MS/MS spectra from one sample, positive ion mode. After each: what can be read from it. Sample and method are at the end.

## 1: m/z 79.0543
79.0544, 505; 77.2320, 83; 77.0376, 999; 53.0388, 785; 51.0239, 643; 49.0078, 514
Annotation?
Composition C6H7+; not identified further. May be an in-source fragment.

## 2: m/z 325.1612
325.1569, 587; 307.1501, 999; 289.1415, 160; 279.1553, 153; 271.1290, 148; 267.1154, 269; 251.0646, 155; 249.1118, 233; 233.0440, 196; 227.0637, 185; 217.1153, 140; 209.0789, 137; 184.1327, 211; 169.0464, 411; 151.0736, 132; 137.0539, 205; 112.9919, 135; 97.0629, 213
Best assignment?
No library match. No formula scored well. Mass differences fit H2O to 307.1501, CH2O2 to 279.1553, 3 H2O to 271.1290.

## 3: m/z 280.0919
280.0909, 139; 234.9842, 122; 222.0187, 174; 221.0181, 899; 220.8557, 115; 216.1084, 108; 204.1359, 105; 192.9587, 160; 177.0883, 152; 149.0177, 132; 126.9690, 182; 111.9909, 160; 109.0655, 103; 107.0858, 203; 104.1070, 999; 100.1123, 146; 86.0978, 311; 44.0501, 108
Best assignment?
Tentatively Glycero-3-phosphocholine, C[N+](C)(C)CCOP(=O)([O-])OCC(O)CO (C8H20NO6P, [M+Na]+). Class: Glycerophospholipids.
Ranked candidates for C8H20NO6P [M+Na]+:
  Glycero-3-phosphocholine, C[N+](C)(C)CCOP(=O)([O-])OCC(O)CO, p=58%
  beta-glycerylphosphocholine, C[N+](C)(C)CCOP(=O)([O-])OC(CO)CO, p=7%
  other, p=35%
Peaks:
  m/z 280.0909 precursor
  m/z 221.0181 C5H11NaO6P+
  m/z 109.0655 C7H9O+
  m/z 107.0858 C8H11+
  m/z 104.1070 C5H14NO+
  m/z 100.1123 C6H14N+
  m/z 44.0501 C2H6N+

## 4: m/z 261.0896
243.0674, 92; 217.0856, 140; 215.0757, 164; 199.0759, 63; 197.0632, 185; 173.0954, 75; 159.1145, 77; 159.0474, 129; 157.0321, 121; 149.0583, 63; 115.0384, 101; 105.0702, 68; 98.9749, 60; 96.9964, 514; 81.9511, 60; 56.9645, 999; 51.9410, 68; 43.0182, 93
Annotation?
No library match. No formula scored well. Low-mass fragments fit 115.0384 C5H7O3+, 105.0702 C8H9+, 43.0182 C2H3O+.

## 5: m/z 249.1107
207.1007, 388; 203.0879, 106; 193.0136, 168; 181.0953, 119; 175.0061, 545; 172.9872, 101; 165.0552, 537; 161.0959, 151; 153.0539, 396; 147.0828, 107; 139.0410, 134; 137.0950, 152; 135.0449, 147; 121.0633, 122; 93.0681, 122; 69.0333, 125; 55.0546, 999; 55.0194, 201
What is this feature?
Tentative composition C14H17O4+. This ion alone may not settle the call.
Peaks:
  m/z 207.1007 C12H15O3+
  m/z 165.0552 C9H9O3+
  m/z 161.0959 C11H13O+
  m/z 153.0539 C8H9O3+
  m/z 137.0950 C9H13O+
  m/z 69.0333 C4H5O+
  m/z 55.0546 C4H7+

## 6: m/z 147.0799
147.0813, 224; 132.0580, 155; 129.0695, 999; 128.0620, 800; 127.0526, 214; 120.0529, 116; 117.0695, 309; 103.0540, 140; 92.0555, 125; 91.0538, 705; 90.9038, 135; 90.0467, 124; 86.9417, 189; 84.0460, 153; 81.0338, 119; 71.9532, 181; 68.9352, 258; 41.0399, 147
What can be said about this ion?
Likely formula C10H10O ([M+H]+, ion C10H11O+).
Ranked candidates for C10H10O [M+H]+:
  4-Phenyl-3-buten-2-one, CC(=O)C=Cc1ccccc1, p=26%
  other, p=74%
Peaks:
  m/z 147.0813 precursor
  m/z 129.0695 C10H9+
  m/z 128.0620 C10H8+•
  m/z 117.0695 C9H9+
  m/z 103.0540 C8H7+
  m/z 91.0538 C7H7+
  m/z 90.0467 C7H6+•
  m/z 81.0338 C5H5O+

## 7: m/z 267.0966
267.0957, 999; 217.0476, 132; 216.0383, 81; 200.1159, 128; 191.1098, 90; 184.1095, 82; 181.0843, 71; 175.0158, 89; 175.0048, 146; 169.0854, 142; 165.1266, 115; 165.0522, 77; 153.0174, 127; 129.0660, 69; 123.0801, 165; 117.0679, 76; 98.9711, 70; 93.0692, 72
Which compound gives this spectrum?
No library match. No formula scored well. Low-mass fragments fit 129.0660 C5H9N2O2+, 123.0801 C8H11O+, 93.0692 C7H9+.

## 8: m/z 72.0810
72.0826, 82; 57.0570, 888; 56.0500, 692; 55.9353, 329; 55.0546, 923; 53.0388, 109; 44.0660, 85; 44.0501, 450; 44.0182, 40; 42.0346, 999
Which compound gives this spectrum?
Likely formula C4H9N ([M+H]+, ion C4H10N+).
Peaks:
  m/z 56.0500 C3H6N+
  m/z 55.0546 C4H7+
  m/z 44.0501 C2H6N+
  m/z 42.0346 C2H4N+

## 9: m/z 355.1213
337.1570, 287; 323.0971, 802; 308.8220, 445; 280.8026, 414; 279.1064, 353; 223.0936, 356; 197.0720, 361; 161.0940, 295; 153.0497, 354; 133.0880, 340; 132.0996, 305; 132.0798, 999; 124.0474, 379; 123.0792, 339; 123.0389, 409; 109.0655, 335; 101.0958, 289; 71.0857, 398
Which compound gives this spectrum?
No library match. No formula scored well. Low-mass fragments fit 101.0958 C6H13O+, 71.0857 C5H11+.

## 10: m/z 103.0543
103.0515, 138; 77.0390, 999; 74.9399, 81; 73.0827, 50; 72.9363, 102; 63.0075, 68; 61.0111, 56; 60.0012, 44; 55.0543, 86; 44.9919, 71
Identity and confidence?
Tentative composition C8H7+. The call may need more than this one scan.
Peaks:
  m/z 77.0390 C6H5+

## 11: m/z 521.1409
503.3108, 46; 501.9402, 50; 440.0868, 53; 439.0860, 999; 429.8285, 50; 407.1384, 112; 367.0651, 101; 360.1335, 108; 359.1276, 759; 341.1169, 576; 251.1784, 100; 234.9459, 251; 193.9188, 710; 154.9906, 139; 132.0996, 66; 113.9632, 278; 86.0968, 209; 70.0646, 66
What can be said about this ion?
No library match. No formula scored well. Low-mass fragments fit 86.0968 C5H12N+, 70.0646 C4H8N+.

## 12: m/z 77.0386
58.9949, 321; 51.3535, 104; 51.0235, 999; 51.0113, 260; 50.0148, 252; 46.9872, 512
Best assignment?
Tentative composition C6H5+. The call may need more than this one scan.
Peaks:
  m/z 51.0235 C4H3+
  m/z 50.0148 C4H2+•

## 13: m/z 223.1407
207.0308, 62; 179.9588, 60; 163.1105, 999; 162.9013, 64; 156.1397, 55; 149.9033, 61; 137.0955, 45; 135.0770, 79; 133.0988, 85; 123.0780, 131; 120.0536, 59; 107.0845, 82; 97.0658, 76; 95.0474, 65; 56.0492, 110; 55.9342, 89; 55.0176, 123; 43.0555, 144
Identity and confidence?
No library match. No formula scored well. Low-mass fragments fit 56.0492 C3H6N+, 55.0176 C3H3O+.

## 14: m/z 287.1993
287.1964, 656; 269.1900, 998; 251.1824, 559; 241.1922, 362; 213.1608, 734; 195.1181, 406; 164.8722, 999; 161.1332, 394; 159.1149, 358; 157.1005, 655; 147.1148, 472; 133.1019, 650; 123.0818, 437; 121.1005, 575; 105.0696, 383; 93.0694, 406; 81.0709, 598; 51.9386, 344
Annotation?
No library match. No formula scored well. Low-mass fragments fit 157.1005 C12H13+, 121.1005 C9H13+, 105.0696 C8H9+, 93.0694 C7H9+.

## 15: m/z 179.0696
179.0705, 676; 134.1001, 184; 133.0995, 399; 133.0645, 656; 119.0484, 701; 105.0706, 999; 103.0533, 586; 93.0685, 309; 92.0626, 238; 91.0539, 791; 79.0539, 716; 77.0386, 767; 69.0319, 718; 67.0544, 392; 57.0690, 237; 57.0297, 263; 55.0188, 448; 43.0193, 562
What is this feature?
Likely formula C10H10O3 ([M+H]+, ion C10H11O3+).
Peaks:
  m/z 179.0705 precursor
  m/z 133.0645 C9H9O+
  m/z 119.0484 C8H7O+
  m/z 105.0706 C8H9+
  m/z 103.0533 C8H7+
  m/z 92.0626 C7H8+•
  m/z 91.0539 C7H7+
  m/z 79.0539 C6H7+
  m/z 77.0386 C6H5+
  m/z 67.0544 C5H7+

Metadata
Source: Homo sapiens
MS platform: 6545 Q-TOF LC/MS
Data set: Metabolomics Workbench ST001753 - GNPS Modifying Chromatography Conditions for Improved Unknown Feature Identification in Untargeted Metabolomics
